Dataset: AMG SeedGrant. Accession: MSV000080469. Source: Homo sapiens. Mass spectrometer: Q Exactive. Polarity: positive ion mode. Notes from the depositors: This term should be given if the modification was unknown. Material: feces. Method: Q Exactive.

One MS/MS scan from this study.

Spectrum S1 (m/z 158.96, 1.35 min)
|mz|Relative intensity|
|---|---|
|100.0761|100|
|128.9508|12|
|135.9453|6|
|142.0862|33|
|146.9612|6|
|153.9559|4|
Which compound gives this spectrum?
Reads as inorganic or metal-containing ion.
